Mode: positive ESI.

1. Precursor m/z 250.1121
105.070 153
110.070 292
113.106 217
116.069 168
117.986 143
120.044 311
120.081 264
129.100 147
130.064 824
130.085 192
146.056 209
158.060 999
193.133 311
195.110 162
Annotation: Fragments with one fitting formula: 116.069 C5H10NO2+. No formula scored well. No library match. tR 97 s.

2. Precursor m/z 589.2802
105.065 86 C3H9N2O2+
187.107 999 C8H15N2O3+
188.111 103
201.123 68 C9H17N2O3+
268.091 52 C11H14N3O5+
286.103 268
286.176 79
287.106 55
304.114 143
357.174 58
375.185 108
385.172 194
403.183 139
589.285 134 C24H41N6O11+ (precursor)
Annotation: Likely formula C24H40N6O11 ([M+H]+, ion C24H41N6O11+). Confidence 0.84. tR 105 s.

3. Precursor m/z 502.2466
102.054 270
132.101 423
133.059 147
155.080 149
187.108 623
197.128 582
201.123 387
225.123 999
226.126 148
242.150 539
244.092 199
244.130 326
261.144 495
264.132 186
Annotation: Fragments with one fitting formula: 102.054 C4H8NO2+. No formula scored well. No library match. tR 116 s.

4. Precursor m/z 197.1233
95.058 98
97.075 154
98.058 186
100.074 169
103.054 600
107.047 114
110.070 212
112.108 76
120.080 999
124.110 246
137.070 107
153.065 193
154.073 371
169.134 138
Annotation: No formula scored well. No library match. tR 117 s.

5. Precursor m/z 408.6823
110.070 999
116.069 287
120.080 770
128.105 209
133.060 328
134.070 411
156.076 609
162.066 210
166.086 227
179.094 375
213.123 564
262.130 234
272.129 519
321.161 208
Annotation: Fragments with one fitting formula: 116.069 C5H10NO2+. No formula scored well. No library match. tR 117 s.

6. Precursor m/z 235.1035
96.079 62 C6H10N+
98.096 60 C6H12N+
103.052 270 C8H7+
110.069 228
114.041 99
118.063 84 C8H8N+
119.066 67
120.080 999
121.082 99
140.142 65
144.081 150 C10H10N+
146.059 141 C9H8NO+
162.093 109
202.078 68
Annotation: Likely formula C12H14N2O3 ([M+H]+, ion C12H15N2O3+). This scan alone may not settle the call. Confidence 0.78. tR 120 s.
Ranked candidates for C12H14N2O3 [M+H]+: CYCLO(-PHE-SER), O=C1NC(Cc2ccccc2)C(=O)NC1CO (0.31) | 6-benzyl-3-hydroxy-3-methylpiperazine-2,5-dione, CC1(O)NC(=O)C(Cc2ccccc2)NC1=O (0.04) | something else (0.65)

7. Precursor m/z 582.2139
167.082 908
195.077 692
199.108 166
210.122 161
227.102 190
229.119 95
238.119 117
296.124 91
324.119 303
344.180 471
367.162 197
441.198 124
484.241 999 C21H34N5O8+
485.244 306
Annotation: Likely formula C21H36N5O12P ([M+H]+, ion C21H37N5O12P+). Confidence 0.90. tR 127 s.

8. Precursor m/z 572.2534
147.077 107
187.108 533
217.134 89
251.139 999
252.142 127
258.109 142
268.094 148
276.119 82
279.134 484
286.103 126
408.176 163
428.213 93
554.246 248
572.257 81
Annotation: Losses from the precursor: H2O to 554.246. Ranked ion formulas (unconfirmed): C29H38N3O9+ (score 0.11, explains 100%). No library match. tR 135 s.

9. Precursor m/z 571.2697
120.080 98
187.108 999 C8H15N2O3+
188.111 91
217.134 74 C13H17N2O+
240.098 69 C10H14N3O4+
245.128 83 C14H17N2O2+
251.139 93
258.107 83 C10H16N3O5+
268.093 262
286.103 232
331.160 82
367.163 162
385.173 88
428.213 88
Annotation: Likely formula C24H38N6O10 ([M+H]+, ion C24H39N6O10+). Confidence 0.78. tR 144 s.

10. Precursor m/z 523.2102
101.070 188 C4H9N2O+
120.080 89
136.075 147 C8H10NO+
166.086 92 C9H12NO2+
183.149 92 C10H19N2O+
185.056 146
217.119 101
230.077 183
261.123 999
262.126 192
276.134 128
277.118 121
341.218 91
359.119 97
Annotation: Likely formula C22H30N6O9 ([M+H]+, ion C22H31N6O9+). Confidence 0.83. tR 149 s.
Ranked candidates for C22H30N6O9 [M+H]+: NC(=O)CCC(NC(=O)C(CC(=O)O)NC(=O)C(N)CC(N)=O)C(=O)NC(Cc1ccccc1)C(=O)O (in silico) (0.15) | something else (0.85)

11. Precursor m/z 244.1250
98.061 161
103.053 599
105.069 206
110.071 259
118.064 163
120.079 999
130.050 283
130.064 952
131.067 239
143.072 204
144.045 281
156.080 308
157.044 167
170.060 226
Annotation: No formula scored well. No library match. tR 154 s.

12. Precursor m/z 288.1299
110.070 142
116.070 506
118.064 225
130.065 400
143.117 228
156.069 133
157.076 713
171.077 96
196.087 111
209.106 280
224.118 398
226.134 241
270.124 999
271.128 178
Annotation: Fragments with one fitting formula: 116.070 C5H10NO2+. Ranked ion formulas (unconfirmed): C15H18N3O3+ (score 0.33, explains 100%). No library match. tR 164 s.

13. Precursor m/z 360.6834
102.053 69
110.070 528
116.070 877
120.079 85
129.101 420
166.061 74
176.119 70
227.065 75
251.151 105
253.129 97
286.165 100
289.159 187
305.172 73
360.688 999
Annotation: Fragments with one fitting formula: 116.070 C5H10NO2+, 102.053 C4H8NO2+. No formula scored well. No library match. tR 192 s.

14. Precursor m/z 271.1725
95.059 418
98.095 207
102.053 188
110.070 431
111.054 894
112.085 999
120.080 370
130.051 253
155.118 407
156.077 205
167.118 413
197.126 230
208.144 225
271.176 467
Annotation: Ranked ion formulas (unconfirmed): C12H23N4O3+ (score 0.88, explains 100%). Top candidate: [M+H]+ of C12H22N4O3. If C12H23N4O3+: assigned ions: 208.144 C11H18N3O+, 197.126 C10H17N2O2+, 167.118 C9H15N2O+, 156.077 C6H10N3O2+, 155.118 C8H15N2O+, 130.051 C5H8NO3+, 112.085 C5H10N3+, 111.054 C5H7N2O+, 110.070 C5H8N3+, 98.095 C6H12N+, 95.059 C5H7N2+. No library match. tR 193 s.

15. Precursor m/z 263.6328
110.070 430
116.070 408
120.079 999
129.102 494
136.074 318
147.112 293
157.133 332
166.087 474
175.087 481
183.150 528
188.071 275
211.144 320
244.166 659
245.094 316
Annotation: No formula scored well. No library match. tR 204 s.

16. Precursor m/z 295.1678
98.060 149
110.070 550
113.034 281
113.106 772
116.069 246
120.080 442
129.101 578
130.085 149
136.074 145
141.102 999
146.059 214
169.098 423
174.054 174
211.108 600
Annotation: Fragments with one fitting formula: 116.069 C5H10NO2+, 113.106 C6H13N2+. No formula scored well. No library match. tR 210 s.

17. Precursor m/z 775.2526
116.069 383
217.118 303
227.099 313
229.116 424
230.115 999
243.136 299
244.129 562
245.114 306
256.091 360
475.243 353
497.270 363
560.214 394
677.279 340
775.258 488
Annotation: Losses from the precursor: H3PO4 to 677.279. Fragments with one fitting formula: 116.069 C5H10NO2+. No formula scored well. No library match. tR 214 s.

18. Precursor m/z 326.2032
102.053 281 C4H8NO2+
110.071 756 C5H8N3+
116.070 999 C5H10NO2+
120.081 277
129.102 502 C6H13N2O+
134.060 214 C8H8NO+
136.075 197 C8H10NO+
152.071 276 C8H10NO2+
156.077 200
181.097 331 C9H13N2O2+
183.149 962 C10H19N2O+
208.107 328 C10H14N3O2+
211.145 181 C11H19N2O2+
265.156 323 C14H21N2O3+
Annotation: Likely formula C16H27N3O4 ([M+H]+, ion C16H28N3O4+). Confidence 0.78. tR 225 s.

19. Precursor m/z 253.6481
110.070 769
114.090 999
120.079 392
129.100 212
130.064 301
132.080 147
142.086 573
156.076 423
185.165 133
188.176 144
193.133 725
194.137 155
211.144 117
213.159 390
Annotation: No formula scored well. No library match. tR 228 s.

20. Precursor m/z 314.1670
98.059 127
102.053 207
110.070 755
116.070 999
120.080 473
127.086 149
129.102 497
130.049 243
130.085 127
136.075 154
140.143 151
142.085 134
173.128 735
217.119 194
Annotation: Fragments with one fitting formula: 140.143 C9H18N+, 116.070 C5H10NO2+, 102.053 C4H8NO2+. Ranked ion formulas (unconfirmed): C14H24N3O5+ (score 0.09, explains 100%). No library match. tR 229 s.

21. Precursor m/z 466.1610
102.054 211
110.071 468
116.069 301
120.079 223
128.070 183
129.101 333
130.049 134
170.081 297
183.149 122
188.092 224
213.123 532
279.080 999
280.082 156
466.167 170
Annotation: Fragments with one fitting formula: 116.069 C5H10NO2+, 102.054 C4H8NO2+. Ranked ion formulas (unconfirmed): C21H28N3O7S+ (score 0.10, explains 100%). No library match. tR 230 s.

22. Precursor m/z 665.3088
136.075 361 C8H10NO+
203.102 999
204.106 112
226.119 67
229.118 299
244.129 87
272.161 73
300.155 259
350.134 122
366.166 130
435.223 253
436.226 63
463.219 168
665.313 227 C30H45N6O11+ (precursor)
Annotation: Likely formula C30H44N6O11 ([M+H]+, ion C30H45N6O11+). Confidence 0.76. tR 230 s.

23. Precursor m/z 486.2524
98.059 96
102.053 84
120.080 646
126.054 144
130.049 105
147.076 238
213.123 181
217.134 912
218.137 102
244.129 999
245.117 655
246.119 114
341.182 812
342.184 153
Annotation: Fragments with one fitting formula: 102.053 C4H8NO2+. No formula scored well. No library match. tR 235 s.

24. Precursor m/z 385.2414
116.070 79 C5H10NO2+
127.086 203 C6H11N2O+
128.106 183 C7H14NO+
129.102 65 C6H13N2O+
130.085 59 C6H12NO2+
132.101 163 C6H14NO2+
155.081 177 C7H11N2O2+
169.133 81 C9H17N2O+
174.113 80 C8H16NO3+
183.149 210 C10H19N2O+
211.144 999 C11H19N2O2+
212.148 149
215.139 329 C10H19N2O3+
272.160 94
Annotation: Likely formula C18H32N4O5 ([M+H]+, ion C18H33N4O5+). Class: Polypeptides. This scan alone may not settle the call. Confidence 0.92. tR 246 s.
Ranked candidates for C18H32N4O5 [M+H]+: CC(C)CC(N)C(=O)NCC(=O)N1CCCC1C(=O)NC(C(=O)O)C(C)C (in silico) (0.09) | CCC(C)C(N)C(=O)NCC(=O)N1CCCC1C(=O)NC(C(=O)O)C(C)C (in silico) (0.07) | something else (0.84)

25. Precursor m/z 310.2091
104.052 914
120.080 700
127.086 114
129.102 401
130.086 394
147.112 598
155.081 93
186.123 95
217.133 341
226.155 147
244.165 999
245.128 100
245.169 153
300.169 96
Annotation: No formula scored well. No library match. tR 256 s.

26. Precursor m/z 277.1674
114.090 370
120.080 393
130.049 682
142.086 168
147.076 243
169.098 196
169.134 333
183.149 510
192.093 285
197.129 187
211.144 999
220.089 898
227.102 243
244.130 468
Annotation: No formula scored well. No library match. tR 258 s.

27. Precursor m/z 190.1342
103.053 368 C8H7+
105.069 238 C8H9+
114.089 73
118.065 140 C8H8N+
120.079 999
128.064 90
128.938 73
130.086 111
131.961 75
134.055 109
135.043 88
143.058 72
144.045 320
144.114 158
Annotation: Best ion formula, uncertain: C11H16N3+. Confidence 0.59. tR 258 s.

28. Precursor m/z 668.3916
98.059 95 C5H8NO+
126.054 157 C6H8NO2+
147.076 95 C5H11N2O3+
183.149 485 C10H19N2O+
211.144 605 C11H19N2O2+
248.124 250
308.197 253
312.192 96
409.245 90
421.280 115
458.261 234
555.313 999
556.316 246
668.396 999 C31H54N7O9+ (precursor)
Annotation: [M+H]+ of C31H53N7O9; a weak lead is CCC(C)C(N)C(=O)N1CCCC1C(=O)N1CCCC1C(=O)NC(CC(C)C)C(=O)NC(C(=O)NC(CCC(N)=O)C(=O)O)C(C)O or something close to it. Class: Polypeptides. Confidence 0.52. tR 269 s.
Ranked candidates for C31H53N7O9 [M+H]+: CCC(C)C(N)C(=O)N1CCCC1C(=O)N1CCCC1C(=O)NC(CC(C)C)C(=O)NC(C(=O)NC(CCC(N)=O)C(=O)O)C(C)O (0.24) | something else (0.76)

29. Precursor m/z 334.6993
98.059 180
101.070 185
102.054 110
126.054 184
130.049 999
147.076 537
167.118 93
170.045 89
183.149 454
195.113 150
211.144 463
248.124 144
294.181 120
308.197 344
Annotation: Fragments with one fitting formula: 102.054 C4H8NO2+, 101.070 C4H9N2O+. No formula scored well. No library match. tR 272 s.

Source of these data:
Species: Photorhabdus or Xenorhabdus
MS platform: impact
Preparation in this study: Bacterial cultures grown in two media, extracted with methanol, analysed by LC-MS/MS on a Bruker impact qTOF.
Sample metadata: extract: methanol; material: bacterial culture extract; method: Bruker impact qTOF LC-MS/MS
Title: PhotoXeno Thai screen
